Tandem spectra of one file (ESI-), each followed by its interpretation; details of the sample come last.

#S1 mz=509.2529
**high, 20-100%** 311.2232 [C18H31O4-]
**mid, 5-20%** 69.0829	183.1392 [C11H19O2-]	312.2269	509.2534 [C24H42ClO9- precursor]
**low, 0-5%** 61.9883	69.0869	78.9592 [CClO2-]	127.0765 [C7H11O2-]	213.1493	293.2133
Annotation?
Likely formula C24H42O9 ([M+Cl]-, ion C24H42ClO9-). Estimated probability 0.85. Energy setting: 27.5.

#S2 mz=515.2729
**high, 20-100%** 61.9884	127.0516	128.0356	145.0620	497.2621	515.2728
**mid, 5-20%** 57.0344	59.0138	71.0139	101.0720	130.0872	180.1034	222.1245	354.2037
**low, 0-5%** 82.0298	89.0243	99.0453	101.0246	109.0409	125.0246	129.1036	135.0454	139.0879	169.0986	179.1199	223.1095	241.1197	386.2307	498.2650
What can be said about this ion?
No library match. Ranked ion formulas (unconfirmed): C23H39N4O9- 0.76. Under C23H39N4O9-: peaks explained: 497.2621 C23H37N4O8-, 354.2037 C17H28N3O5-, 241.1197 C11H17N2O4-, 222.1245 C11H16N3O2-, 180.1034 C10H14NO2-, 145.0620 C5H9N2O3-, 135.0454 C8H7O2-, 130.0872 C6H12NO2-, 128.0356 C5H6NO3-, 127.0516 C5H7N2O2-, 125.0246 C6H5O3-, 109.0409 C5H5N2O-, 101.0720 C4H9N2O-, 101.0246 C4H5O3-, 99.0453 C5H7O2-, 82.0298 C4H4NO-, 71.0139 C3H3O2-, 59.0138 C2H3O2-, 57.0344 C3H5O-. Neutral losses: H2O to 497.2621. Energy setting: 27.5.

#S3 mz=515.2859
**high, 20-100%** 75.0088 [C2H3O3-]
**low, 0-5%** 69.0988	69.1030	152.9960
Identity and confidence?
Tentative composition C26H43O10-. Estimated probability 0.53. Energy setting: 27.5.

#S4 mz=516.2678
**high, 20-100%** 88.0405 [C3H6NO2-]	115.0038 [C4H3O4-]	115.0878 [C5H11N2O-]	172.1094 [C7H14N3O2-]	193.0506 [C10H9O4-]	370.2461	516.2678 [C22H38N5O9- precursor]
**mid, 5-20%** 59.0137 [C2H3O2-]	71.0139 [C3H3O2-]	116.0720 [C5H10NO2-]	128.0355 [C5H6NO3-]	132.0303 [C4H6NO4-]	133.0298 [C8H5O2-]	134.0374 [C8H6O2-•]	155.0823 [C7H11N2O2-]	160.0167	175.0399 [C10H7O3-]	179.1190 [C10H15N2O-]	186.1250 [C8H16N3O2-]	196.1456 [C10H18N3O-]	210.1613 [C11H20N3O-]	214.1561 [C10H20N3O2-]	217.0510 [C12H9O4-]	352.2361 [C17H30N5O3-]	400.2578 [C18H34N5O5-]	401.2404 [C18H33N4O6-]	442.2661	498.2595 [C22H36N5O8-]
**low, 0-5%** 74.0245 [C2H4NO2-]	89.0245 [C3H5O3-]	101.0248 [C4H5O3-]	253.1667	355.0460	371.2309 [C17H31N4O5-]	472.2449	486.2582 [C21H36N5O8-]
What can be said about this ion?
Tentative composition C22H38N5O9-. Estimated probability 0.61. Energy setting: 27.5.

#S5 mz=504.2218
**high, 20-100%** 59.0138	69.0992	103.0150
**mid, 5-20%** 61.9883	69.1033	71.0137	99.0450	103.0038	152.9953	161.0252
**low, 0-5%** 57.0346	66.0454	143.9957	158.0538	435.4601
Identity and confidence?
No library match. No formula scored well. By mass alone: 103.0038 C3H3O4-, 99.0450 C5H7O2-, 71.0137 C3H3O2-, 59.0138 C2H3O2-. Energy setting: 27.5.

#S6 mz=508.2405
**high, 20-100%** 59.0139 [C2H3O2-]	71.0139 [C3H3O2-]	89.0246 [C3H5O3-]	99.0089 [C4H3O3-]	101.0245 [C4H5O3-]	135.0454 [C8H7O2-]	149.0457 [C5H9O5-]	179.0353 [C9H7O4-]	347.1870 [C20H27O5-]
**mid, 5-20%** 61.9883	73.0293 [C3H5O2-]	87.0087 [C3H3O3-]	113.0247 [C5H5O3-]	119.0353 [C4H7O4-]	125.0244 [C6H5O3-]	131.0352 [C5H7O4-]	132.0219	133.0300 [C8H5O2-]	134.0376	145.0290 [C9H5O2-]	160.0171	161.0248 [C9H5O3-]	161.0452 [C6H9O5-]	175.0398 [C10H7O3-]	191.0567 [C7H11O6-]	193.0508 [C10H9O4-]	221.0666 [C8H13O7-]	329.1762 [C20H25O4-]	337.0917
**low, 0-5%** 83.0141 [C4H3O2-]	99.0451 [C5H7O2-]	136.0490	235.0633	280.0398	303.1966	308.2478
Best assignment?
Tentative composition C22H38NO12-. Estimated probability 0.51. Energy setting: 27.5.

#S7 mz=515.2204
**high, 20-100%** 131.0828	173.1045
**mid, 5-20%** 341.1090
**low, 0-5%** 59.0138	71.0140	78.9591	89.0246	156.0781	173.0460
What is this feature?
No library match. Ranked ion formulas (unconfirmed): C18H35N4O13- 0.30. By mass alone: 173.1045 C6H13N4O2-, 131.0828 C5H11N2O2-. Energy setting: 27.5.

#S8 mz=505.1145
**high, 20-100%** 121.0296 [C7H5O2-]
**mid, 5-20%** 313.0720 [C17H13O6-]	417.0979 [C24H17O7-]	505.1136 [C27H21O10- precursor]
**low, 0-5%** 181.0664	225.0561
Best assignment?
Tentative composition C27H21O10-. Estimated probability 0.66. Energy setting: 27.5.

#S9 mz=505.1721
**high, 20-100%** 295.0976 [C18H15O4-]	310.0846 [C18H14O5-•]	313.1082 [C18H17O5-]	325.1082 [C19H17O5-]
**mid, 5-20%** 158.0374 [C10H6O2-•]	165.0560 [C9H9O3-]	280.0741 [C17H12O4-•]	281.0814	282.0890	283.0977 [C17H15O4-]	293.0822 [C18H13O4-]	294.0898 [C18H14O4-•]	309.0768 [C18H13O5-]	326.1118	343.1188 [C19H19O6-]	475.1616 [C24H27O10-]	487.1613 [C25H27O10-]	505.1730 [C25H29O11- precursor]
**low, 0-5%** 145.0296	147.0452	254.0944	263.0713	265.0871	275.0726	291.0666
Annotation?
[M-H]- of C25H30O11; a weak lead is COc1cc(C2Oc3c(OC4OC(CO)C(O)C(O)C4O)cc(C=CCO)cc3C2CO)ccc1O or something close to it. Likely class: 2-arylbenzofuran flavonoids. Estimated probability 0.51. Energy setting: 27.5.

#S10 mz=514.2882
**high, 20-100%** 116.0718 [C5H10NO2-]	124.0769 [C7H10NO-]	242.1875 [C12H24N3O2-]	253.0830 [C11H13N2O5-]	496.2783 [C23H38N5O7-]	514.2884 [C23H40N5O8- precursor]
**mid, 5-20%** 83.0251 [C3H3N2O-]	84.0091 [C3H2NO2-]	96.0091 [C4H2NO2-]	98.0248 [C4H4NO2-]	110.0250 [C5H4NO2-]	112.0405 [C5H6NO2-]	129.1034 [C6H13N2O-]	130.0874 [C6H12NO2-]	155.0827 [C7H11N2O2-]	186.1248 [C8H16N3O2-]	209.0928 [C10H13N2O3-]	366.1659	399.2629 [C19H35N4O5-]	470.2990 [C22H40N5O6-]	497.2805
**low, 0-5%** 59.0138	71.0139	74.0248	81.0222	82.0299	88.0406 [C3H6NO2-]	96.9604	115.0040 [C4H3O4-]	115.0880	128.0355	165.1038 [C9H13N2O-]	254.0863	398.2791 [C19H36N5O4-]	479.2606
What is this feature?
Likely formula C23H41N5O8 ([M-H]-, ion C23H40N5O8-). Estimated probability 0.83. Energy setting: 27.5.
Chance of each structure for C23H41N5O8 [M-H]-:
CC(C)CC(N)C(=O)NC(CC(C)C)C(=O)NC(CC(=O)O)C(=O)NCC(=O)NC(C(=O)O)C(C)C (in silico): 5%
CC(NC(=O)C(NC(=O)C(NC(=O)C(N)CCC(=O)O)C(C)C)C(C)C)C(=O)NC(C(=O)O)C(C)C: 4%
CCC(C)C(NC(=O)C(N)CC(C)C)C(=O)NC(C(=O)NCC(=O)NC(CC(=O)O)C(=O)O)C(C)C: 3%
something else: 88%

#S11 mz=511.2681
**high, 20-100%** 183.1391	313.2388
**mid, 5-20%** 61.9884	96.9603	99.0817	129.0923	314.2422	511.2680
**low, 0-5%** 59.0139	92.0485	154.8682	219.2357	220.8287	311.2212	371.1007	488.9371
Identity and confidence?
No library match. No formula scored well. By mass alone: 129.0923 C7H13O2-, 99.0817 C6H11O-. Energy setting: 27.5.

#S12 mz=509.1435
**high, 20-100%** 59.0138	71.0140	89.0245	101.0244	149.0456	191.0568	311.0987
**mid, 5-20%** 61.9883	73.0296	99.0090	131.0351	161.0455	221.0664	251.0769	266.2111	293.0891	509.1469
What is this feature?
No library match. No formula scored well. By mass alone: 149.0456 C5H9O5-, 131.0351 C5H7O4-, 101.0244 C4H5O3-, 99.0090 C4H3O3-, 89.0245 C3H5O3-, 73.0296 C3H5O2-, 71.0140 C3H3O2-, 59.0138 C2H3O2-. Often a marker: 89.0245 (lactate); isomers are possible. Energy setting: 27.5.

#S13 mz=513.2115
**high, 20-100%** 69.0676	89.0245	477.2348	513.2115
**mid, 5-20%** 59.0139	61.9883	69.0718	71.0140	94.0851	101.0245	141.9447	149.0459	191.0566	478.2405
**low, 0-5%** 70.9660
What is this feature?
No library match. No formula scored well. Neutral losses: HCl to 477.2348. By mass alone: 149.0459 C5H9O5-, 101.0245 C4H5O3-, 89.0245 C3H5O3-, 71.0140 C3H3O2-, 59.0139 C2H3O2-. Often a marker: 89.0245 (lactate); isomers are possible. Energy setting: 27.5.

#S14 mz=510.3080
**high, 20-100%** 108.0219 [C6H4O2-•]	348.2547 [C21H34NO3-]
**mid, 5-20%** 121.0298 [C7H5O2-]	347.2469 [C21H33NO3-•]	349.2581
**low, 0-5%** 125.0246
Best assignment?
Tentative composition C27H44NO8-. Estimated probability 0.82. Energy setting: 27.5.

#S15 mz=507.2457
**high, 20-100%** 59.0138 [C2H3O2-]	71.0140 [C3H3O2-]	89.0245 [C3H5O3-]	101.0246 [C4H5O3-]	113.0247 [C5H5O3-]	119.0352 [C4H7O4-]	149.0463 [C5H9O5-]	327.1613 [C20H23O4-]	345.1711 [C20H25O5-]	427.2564	447.2267
**mid, 5-20%** 57.0344 [C3H5O-]	60.0465	61.9884	70.9506	70.9539	71.0499 [C4H7O-]	72.9933 [C2HO3-]	73.0293 [C3H5O2-]	87.0096 [C3H3O3-]	99.0089 [C4H3O3-]	129.1049	133.0301 [C8H5O2-]	157.9100	161.0229	161.0461 [C6H9O5-]	179.0562 [C6H11O6-]	181.9424	228.1360	306.3539	314.1133	323.7986	326.3408	363.2017
Best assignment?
Tentative composition C23H39O12-. Estimated probability 0.88. Energy setting: 27.5.
